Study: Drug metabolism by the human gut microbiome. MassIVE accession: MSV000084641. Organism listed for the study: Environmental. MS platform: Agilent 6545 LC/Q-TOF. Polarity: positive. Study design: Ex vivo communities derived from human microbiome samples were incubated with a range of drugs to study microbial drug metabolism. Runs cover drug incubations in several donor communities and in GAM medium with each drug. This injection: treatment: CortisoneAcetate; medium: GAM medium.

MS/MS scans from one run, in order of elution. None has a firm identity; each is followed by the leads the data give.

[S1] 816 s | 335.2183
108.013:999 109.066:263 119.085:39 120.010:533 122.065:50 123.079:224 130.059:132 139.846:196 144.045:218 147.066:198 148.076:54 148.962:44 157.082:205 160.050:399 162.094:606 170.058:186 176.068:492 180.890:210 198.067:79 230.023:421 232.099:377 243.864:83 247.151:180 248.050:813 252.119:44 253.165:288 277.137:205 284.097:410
Best ion formula, uncertain: C18H32NaO4+. The call may need more than this one scan. Some main peaks are unassigned, so the spectrum may be mixed.

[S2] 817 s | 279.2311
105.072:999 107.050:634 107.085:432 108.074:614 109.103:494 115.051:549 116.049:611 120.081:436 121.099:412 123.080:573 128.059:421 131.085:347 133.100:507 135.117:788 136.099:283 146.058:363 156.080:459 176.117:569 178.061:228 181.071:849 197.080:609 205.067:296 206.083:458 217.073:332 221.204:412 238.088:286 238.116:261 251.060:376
By mass alone: 133.100 C10H13+, 123.080 C8H11O+, 107.085 C8H11+, 107.050 C7H7O+. Formula: undetermined. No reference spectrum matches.

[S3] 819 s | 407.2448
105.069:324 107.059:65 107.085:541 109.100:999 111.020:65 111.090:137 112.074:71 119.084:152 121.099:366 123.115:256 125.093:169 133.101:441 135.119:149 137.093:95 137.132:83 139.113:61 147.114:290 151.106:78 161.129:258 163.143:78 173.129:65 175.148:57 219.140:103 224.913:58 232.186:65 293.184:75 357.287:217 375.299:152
By mass alone: 151.106 C5H15N2O3+, 137.132 C10H17+, 133.101 C10H13+, 109.100 C8H13+, 107.085 C8H11+, 107.059 C6H7N2+. Formula: undetermined. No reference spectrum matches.

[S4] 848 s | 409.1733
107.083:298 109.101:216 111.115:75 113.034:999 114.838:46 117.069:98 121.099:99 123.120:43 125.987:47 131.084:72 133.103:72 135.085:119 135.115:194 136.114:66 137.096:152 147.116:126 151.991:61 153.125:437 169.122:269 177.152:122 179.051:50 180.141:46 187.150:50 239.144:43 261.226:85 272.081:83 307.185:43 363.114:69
By mass alone: 147.116 C11H15+, 137.096 C9H13O+, 117.069 C9H9+, 109.101 C8H13+. Formula: undetermined. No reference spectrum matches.

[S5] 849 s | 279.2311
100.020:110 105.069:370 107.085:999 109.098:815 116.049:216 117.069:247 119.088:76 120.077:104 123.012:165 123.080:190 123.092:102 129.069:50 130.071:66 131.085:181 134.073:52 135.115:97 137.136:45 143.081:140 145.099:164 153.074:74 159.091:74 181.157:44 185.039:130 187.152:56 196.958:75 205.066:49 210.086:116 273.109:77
Likely formula C18H30O2 ([M+H]+, ion C18H31O2+). Some main peaks are unassigned, so the spectrum may be mixed.

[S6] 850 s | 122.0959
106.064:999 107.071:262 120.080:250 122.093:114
[M+H]+ of C8H11N; a weak lead is N,N-Dimethylaniline, CN(C)c1ccccc1 or something close to it. Class: Pyridines and derivatives. Estimated probability 0.59.
Candidates for C8H11N [M+H]+, with the chance of each: N,N-Dimethylaniline, CN(C)c1ccccc1 34%; 2,4,6-Trimethylpyridine, Cc1cc(C)nc(C)c1 5%; not listed 61%
Fragment ions: 106.064 C7H8N+ (CH4 lost); 107.071 C7H9N+•

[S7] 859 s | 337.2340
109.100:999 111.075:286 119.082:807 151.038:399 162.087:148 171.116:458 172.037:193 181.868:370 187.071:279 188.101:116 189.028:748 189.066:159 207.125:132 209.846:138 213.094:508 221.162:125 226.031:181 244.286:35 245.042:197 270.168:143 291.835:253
By mass alone: 109.100 C8H13+. Formula: undetermined. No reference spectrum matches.

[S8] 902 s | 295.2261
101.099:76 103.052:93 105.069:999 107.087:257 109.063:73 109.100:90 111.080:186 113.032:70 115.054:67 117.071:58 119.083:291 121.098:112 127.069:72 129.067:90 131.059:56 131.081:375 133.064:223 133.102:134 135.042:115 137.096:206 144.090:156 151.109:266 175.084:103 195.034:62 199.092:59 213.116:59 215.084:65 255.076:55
The ion is C18H31O3+. This scan alone may not settle the call. Estimated probability 0.93.
Fragment ions: 105.069 C8H9+ (C10H22O3 lost); 109.100 C8H13+ (C10H18O3 lost); 111.080 C7H11O+ (C11H20O2 lost); 115.054 C9H7+ (C9H24O3 lost); 133.064 C9H9O+ (C9H22O2 lost); 133.102 C10H13+ (C8H18O3 lost); 135.042 C8H7O2+ (C10H24O lost); 137.096 C9H13O+ (C9H18O2 lost)

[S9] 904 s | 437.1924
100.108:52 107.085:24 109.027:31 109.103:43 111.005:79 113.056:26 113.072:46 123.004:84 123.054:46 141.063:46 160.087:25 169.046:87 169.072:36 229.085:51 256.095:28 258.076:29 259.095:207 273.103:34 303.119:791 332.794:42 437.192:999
Best ion formula, uncertain: C24H30NaO6+. This scan alone may not settle the call. Estimated probability 0.73.
Fragment ions: 111.005 C3H4NaO3+; 123.004 C4H4NaO3+; 169.046 C6H10NaO4+; 229.085 C14H13O3+; 259.095 C15H15O4+ (C9H15NaO2 lost); 303.119 C15H20NaO5+ (C9H10O lost); 437.192 precursor

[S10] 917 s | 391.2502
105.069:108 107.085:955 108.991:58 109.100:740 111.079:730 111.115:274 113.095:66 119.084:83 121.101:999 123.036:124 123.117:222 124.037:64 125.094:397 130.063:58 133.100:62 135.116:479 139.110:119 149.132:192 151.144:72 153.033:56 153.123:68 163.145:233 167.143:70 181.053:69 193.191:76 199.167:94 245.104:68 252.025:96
Best ion formula, uncertain: C20H39O5S+. Estimated probability 0.51.
Fragment ions: 105.069 C8H9+; 107.085 C8H11+; 109.100 C8H13+; 111.079 C7H11O+; 113.095 C7H13O+; 121.101 C9H13+; 123.117 C9H15+; 133.100 C10H13+; 135.116 C10H15+; 139.110 C9H15O+; 149.132 C11H17+; 181.053 C6H13O4S+; 199.167 C12H23O2+ (C8H16O3S lost)

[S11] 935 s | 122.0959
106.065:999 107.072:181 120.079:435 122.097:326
[M+H]+ of C8H11N; a weak lead is N,N-Dimethylaniline, CN(C)c1ccccc1 or something close to it. Class: Pyridines and derivatives. Estimated probability 0.58.
Candidates for C8H11N [M+H]+, with the chance of each: N,N-Dimethylaniline, CN(C)c1ccccc1 29%; 2,4,6-Trimethylpyridine, Cc1cc(C)nc(C)c1 5%; not listed 66%
Fragment ions: 106.065 C7H8N+ (CH4 lost); 107.072 C7H9N+•; 122.097 precursor

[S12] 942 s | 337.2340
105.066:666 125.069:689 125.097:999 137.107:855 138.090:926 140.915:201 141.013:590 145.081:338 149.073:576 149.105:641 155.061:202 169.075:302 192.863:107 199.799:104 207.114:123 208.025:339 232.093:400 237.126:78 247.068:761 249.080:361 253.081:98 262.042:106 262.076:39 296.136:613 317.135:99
Best ion formula, uncertain: C18H34NaO4+. This ion alone may not settle the call. Some main peaks are unassigned, so the spectrum may be mixed.

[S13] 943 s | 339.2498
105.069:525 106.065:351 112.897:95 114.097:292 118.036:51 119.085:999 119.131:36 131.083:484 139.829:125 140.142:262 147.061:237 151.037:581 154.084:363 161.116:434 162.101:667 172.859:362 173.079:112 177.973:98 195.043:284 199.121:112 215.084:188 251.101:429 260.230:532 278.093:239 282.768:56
By mass alone: 140.142 C9H18N+, 119.085 C9H11+, 106.065 C7H8N+. Formula: undetermined. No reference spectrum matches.

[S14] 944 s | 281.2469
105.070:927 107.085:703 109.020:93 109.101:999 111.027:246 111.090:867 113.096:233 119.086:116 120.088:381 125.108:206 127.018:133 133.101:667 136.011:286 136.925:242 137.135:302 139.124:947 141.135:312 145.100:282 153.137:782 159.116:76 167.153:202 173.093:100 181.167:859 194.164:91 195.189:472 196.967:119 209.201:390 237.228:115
Likely formula C18H32O2 ([M+H]+, ion C18H33O2+).

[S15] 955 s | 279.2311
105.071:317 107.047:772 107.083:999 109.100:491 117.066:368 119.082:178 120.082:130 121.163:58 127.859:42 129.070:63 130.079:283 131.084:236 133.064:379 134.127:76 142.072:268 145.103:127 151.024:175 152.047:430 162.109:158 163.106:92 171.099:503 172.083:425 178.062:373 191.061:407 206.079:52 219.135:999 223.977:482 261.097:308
Formula: undetermined. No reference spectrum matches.
